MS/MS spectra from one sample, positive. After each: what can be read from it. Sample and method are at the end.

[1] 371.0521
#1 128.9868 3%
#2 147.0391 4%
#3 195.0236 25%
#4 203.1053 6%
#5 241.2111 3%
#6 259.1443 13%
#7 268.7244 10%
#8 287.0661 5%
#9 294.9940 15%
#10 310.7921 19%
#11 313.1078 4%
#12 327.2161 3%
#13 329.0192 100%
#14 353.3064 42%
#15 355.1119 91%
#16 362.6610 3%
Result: Reads as metal adduct ion. This scan alone may not settle the call. Estimated probability 0.76. Observed at 1660 s.

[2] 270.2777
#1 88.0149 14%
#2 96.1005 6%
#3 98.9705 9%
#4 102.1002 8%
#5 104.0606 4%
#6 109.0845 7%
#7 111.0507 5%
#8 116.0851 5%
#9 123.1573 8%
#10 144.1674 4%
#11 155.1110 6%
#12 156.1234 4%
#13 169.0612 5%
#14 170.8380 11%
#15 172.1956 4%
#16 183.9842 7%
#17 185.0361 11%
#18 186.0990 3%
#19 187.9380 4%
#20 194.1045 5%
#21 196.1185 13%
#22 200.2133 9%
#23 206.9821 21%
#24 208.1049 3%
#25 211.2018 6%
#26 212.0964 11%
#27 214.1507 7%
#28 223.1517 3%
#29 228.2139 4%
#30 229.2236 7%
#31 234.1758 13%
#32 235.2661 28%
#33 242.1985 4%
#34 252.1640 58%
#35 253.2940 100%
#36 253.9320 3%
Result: Tentative composition C17H36NO+. This scan alone may not settle the call. Some main peaks are unassigned, so the spectrum may be mixed. Observed at 1641 s.

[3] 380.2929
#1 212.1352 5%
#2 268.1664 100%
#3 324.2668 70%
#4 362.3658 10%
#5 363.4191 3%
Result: Ion formula C26H38NO+; adduct and structure open. This scan alone may not settle the call. Observed at 1632 s.

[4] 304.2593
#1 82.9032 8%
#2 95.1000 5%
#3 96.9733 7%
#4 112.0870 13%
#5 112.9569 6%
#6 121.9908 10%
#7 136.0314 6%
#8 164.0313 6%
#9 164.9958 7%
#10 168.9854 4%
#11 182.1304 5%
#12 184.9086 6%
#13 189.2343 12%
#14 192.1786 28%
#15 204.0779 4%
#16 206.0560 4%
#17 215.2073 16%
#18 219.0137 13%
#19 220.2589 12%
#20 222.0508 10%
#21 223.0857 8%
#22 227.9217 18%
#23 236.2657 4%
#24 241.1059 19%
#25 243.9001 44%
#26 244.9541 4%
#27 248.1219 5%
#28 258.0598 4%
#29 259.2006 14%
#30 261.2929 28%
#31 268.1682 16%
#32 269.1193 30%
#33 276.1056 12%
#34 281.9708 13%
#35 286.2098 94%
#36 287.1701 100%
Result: Ion formula C18H35NNaO+; adduct and structure open. Another ion of the same compound would help confirm this. Observed at 1639 s.

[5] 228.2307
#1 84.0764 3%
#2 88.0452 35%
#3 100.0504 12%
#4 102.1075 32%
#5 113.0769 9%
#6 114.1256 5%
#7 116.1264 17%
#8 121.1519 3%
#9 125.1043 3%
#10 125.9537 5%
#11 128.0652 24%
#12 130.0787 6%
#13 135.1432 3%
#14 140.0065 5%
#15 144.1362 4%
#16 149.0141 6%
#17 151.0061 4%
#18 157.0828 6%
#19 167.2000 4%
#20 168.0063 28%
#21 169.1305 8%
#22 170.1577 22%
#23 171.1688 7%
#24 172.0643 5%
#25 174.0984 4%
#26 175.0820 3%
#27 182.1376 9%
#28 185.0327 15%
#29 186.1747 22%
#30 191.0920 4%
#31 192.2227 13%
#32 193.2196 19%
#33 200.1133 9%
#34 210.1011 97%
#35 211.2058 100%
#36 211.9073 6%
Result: Tentative composition C14H30NO+. Some main peaks are unassigned, so the spectrum may be mixed. Observed at 1650 s.

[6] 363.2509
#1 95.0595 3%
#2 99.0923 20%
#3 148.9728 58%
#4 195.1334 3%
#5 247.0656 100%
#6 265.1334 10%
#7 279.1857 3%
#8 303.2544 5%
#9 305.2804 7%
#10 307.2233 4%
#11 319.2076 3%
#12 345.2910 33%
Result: Ion formula C22H35O4+; adduct and structure open. This scan alone may not settle the call. Some main peaks are unassigned, so the spectrum may be mixed. Observed at 1657 s.

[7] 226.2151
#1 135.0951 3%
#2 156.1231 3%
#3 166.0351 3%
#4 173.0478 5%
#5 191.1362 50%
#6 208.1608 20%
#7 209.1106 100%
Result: Ion formula C14H28NO+; adduct and structure open. This scan alone may not settle the call. Some main peaks are unassigned, so the spectrum may be mixed. Observed at 1671 s.

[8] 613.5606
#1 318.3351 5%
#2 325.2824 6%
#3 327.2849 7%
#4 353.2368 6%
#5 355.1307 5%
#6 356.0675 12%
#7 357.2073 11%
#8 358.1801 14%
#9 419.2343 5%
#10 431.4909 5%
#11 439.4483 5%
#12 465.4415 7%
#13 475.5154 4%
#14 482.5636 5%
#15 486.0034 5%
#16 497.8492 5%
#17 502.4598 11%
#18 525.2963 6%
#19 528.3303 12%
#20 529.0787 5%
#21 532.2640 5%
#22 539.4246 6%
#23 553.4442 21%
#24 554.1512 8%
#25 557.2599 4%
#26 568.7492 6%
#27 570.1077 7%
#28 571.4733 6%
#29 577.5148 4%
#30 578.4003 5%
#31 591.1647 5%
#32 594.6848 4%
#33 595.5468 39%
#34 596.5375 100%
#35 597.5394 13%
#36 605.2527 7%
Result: Tentative composition C38H74N2NaO2+. Another ion of the same compound would help confirm this. Observed at 1656 s.

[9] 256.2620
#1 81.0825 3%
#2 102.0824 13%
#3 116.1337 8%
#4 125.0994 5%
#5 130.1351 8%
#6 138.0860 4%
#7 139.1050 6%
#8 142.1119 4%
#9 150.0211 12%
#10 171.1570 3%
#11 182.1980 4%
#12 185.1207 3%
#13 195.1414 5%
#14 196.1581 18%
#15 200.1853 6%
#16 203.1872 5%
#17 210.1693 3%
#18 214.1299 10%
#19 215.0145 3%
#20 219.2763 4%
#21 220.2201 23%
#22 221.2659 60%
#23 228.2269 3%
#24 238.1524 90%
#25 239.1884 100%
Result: Tentative composition C16H34NO+. This scan alone may not settle the call. Some main peaks are unassigned, so the spectrum may be mixed. Observed at 1674 s.

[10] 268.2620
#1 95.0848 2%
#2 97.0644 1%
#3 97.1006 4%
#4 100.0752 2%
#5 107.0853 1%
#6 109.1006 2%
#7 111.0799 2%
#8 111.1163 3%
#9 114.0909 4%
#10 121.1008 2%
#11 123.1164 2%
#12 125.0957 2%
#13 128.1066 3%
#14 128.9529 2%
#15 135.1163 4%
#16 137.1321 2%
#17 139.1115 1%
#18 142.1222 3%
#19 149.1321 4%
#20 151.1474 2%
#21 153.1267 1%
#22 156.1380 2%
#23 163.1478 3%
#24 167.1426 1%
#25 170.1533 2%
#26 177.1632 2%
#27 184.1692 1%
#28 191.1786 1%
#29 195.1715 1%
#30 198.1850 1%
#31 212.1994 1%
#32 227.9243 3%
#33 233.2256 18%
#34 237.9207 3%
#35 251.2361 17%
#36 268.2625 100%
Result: Tentatively the lipid FA 17:1 amide (C17H33NO, [M+H]+). Estimated probability 0.56. Observed at 1679 s.
Assigned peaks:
268.2625 = precursor
251.2361 = C17H31O+ (NH3 lost)
233.2256 = C17H29+ (H2O + NH3 lost)
212.1994 = C13H26NO+ (C4H8 lost)
198.1850 = C12H24NO+ (C5H10 lost)
191.1786 = C14H23+ (C3H11NO lost)
184.1692 = C11H22NO+ (C6H12 lost)
170.1533 = C10H20NO+ (C7H14 lost)
167.1426 = C11H19O+ (C6H15N lost)
156.1380 = C9H18NO+ (C8H16 lost)
153.1267 = C10H17O+ (C7H17N lost)
151.1474 = C11H19+ (C6H15NO lost)
142.1222 = C8H16NO+ (C9H18 lost)
139.1115 = C9H15O+ (C8H19N lost)
137.1321 = C10H17+ (C7H17NO lost)
135.1163 = C10H15+ (C7H19NO lost)
128.1066 = C7H14NO+ (C10H20 lost)
125.0957 = C8H13O+ (C9H21N lost)
123.1164 = C9H15+ (C8H19NO lost)
121.1008 = C9H13+ (C8H21NO lost)
114.0909 = C6H12NO+ (C11H22 lost)
111.1163 = C8H15+ (C9H19NO lost)
111.0799 = C7H11O+ (C10H23N lost)
109.1006 = C8H13+ (C9H21NO lost)
107.0853 = C8H11+ (C9H23NO lost)
100.0752 = C5H10NO+ (C12H24 lost)
97.1006 = C7H13+ (C10H21NO lost)
97.0644 = C6H9O+ (C11H25N lost)
95.0848 = C7H11+ (C10H23NO lost)

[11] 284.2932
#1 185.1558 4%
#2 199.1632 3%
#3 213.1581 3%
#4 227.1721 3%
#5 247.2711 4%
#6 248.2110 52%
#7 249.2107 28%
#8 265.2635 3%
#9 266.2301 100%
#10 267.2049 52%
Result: Tentative composition C18H38NO+. Some main peaks are unassigned, so the spectrum may be mixed. Observed at 1683 s.

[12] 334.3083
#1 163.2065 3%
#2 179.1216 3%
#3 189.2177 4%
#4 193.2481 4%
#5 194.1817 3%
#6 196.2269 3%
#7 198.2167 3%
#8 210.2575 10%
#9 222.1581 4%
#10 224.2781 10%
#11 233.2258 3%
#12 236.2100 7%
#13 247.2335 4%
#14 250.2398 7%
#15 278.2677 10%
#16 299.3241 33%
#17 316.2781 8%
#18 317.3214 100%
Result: Tentative composition C22H40NO+. Some main peaks are unassigned, so the spectrum may be mixed. Observed at 1678 s.

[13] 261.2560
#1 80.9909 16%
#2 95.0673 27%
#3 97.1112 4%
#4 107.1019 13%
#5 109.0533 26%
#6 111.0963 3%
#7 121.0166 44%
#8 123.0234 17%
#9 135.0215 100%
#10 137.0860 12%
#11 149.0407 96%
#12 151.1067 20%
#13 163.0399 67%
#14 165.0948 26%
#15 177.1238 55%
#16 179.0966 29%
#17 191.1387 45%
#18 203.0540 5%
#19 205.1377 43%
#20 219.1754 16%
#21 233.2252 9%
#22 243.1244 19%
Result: Ion formula C19H33+; adduct and structure open. This scan alone may not settle the call. Some main peaks are unassigned, so the spectrum may be mixed. Observed at 1652 s.

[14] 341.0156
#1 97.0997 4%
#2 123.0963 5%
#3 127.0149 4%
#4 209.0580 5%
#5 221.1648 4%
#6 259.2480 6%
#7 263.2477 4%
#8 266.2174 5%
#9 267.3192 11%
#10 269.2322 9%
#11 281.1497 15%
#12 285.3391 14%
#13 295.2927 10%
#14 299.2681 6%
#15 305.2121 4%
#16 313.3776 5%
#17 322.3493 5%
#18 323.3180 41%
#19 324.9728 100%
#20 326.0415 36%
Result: Reads as inorganic or metal-containing ion. This scan alone may not settle the call. Estimated probability 0.78. Observed at 1646 s.

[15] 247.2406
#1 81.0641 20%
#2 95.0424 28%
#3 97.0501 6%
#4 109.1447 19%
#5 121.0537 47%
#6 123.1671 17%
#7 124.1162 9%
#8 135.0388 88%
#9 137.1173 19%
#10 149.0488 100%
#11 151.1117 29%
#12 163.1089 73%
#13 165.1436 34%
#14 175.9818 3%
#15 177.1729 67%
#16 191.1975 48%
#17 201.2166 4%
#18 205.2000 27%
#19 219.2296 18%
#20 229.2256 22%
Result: Ion formula C18H31+; adduct and structure open. This scan alone may not settle the call. Some main peaks are unassigned, so the spectrum may be mixed. Observed at 1669 s.

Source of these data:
Sample origin: Homo sapiens
Mass spectrometer: LTQ Orbitrap Velos
Method: lipidomics, positive mode
Material: Calu-3 2B4 cells
Treatment: MERS-CoV delta4b mutant infection
Time: 7 hours
Project: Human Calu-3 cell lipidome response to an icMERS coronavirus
